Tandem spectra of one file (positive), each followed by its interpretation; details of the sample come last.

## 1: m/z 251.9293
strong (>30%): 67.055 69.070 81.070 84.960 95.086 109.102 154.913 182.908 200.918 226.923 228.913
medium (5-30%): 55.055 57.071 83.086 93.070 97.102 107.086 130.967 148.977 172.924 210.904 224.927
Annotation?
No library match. Formula: undetermined. RT 450 s.

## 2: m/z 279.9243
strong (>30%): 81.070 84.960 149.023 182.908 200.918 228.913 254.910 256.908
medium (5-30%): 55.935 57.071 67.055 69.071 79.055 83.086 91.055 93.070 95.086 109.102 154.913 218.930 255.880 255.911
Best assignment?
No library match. Formula: undetermined. Fragments with one fitting formula: 79.055 C6H7+, 69.071 C5H9+, 67.055 C5H7+, 57.071 C4H9+. RT 423 s.

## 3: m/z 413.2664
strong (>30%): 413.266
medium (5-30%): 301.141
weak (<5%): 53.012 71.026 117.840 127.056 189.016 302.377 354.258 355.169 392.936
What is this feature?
Tentatively Dioctyl Phthalate, CCCCCCCCOC(=O)c1ccccc1C(=O)OCCCCCCCC or a related isomer (C24H38O4, [M+Na]+). RT 444 s.
Structure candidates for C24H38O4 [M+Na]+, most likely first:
Dioctyl Phthalate, CCCCCCCCOC(=O)c1ccccc1C(=O)OCCCCCCCC 0.56
Diisooctyl phthalate, CC(C)CCCCCOC(=O)c1ccccc1C(=O)OCCCCCC(C)C 0.10
CCCCCCC(C)OC(=O)c1ccccc1C(=O)OC(C)CCCCCC 0.04
something else 0.30
Annotated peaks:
189.016: C8H6NaO4+
301.141: C16H22NaO4+
354.258: C24H34O2+•
413.266: C24H38NaO4+ (precursor)

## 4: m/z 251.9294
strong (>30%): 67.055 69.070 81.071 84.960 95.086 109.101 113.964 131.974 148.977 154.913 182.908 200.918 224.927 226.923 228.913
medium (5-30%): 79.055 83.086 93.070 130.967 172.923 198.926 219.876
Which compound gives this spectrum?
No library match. Formula: undetermined. RT 429 s.

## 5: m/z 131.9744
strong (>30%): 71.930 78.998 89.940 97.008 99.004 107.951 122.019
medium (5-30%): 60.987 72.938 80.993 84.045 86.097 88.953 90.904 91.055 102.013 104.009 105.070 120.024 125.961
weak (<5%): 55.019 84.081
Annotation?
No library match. Formula: undetermined. RT 450 s.

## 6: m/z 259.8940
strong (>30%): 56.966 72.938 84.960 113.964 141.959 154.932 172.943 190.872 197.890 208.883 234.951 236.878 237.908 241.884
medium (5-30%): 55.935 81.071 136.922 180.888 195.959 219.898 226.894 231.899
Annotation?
Likely inorganic or metal-containing ion. RT 410 s.

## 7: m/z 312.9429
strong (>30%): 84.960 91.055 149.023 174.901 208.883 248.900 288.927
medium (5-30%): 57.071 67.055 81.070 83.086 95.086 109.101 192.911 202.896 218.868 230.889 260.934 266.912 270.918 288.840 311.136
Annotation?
Likely inorganic or metal-containing ion. This scan alone may not settle the call. RT 420 s.

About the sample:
Source: Mus musculus
Mass spectrometer: Q Exactive
Latitude and longitude as deposited: 35.19 N, 97.44 W
Extract: methanol-water (1:1)
Method: C8 column, positive mode, Q Exactive
Material: heart slices
Data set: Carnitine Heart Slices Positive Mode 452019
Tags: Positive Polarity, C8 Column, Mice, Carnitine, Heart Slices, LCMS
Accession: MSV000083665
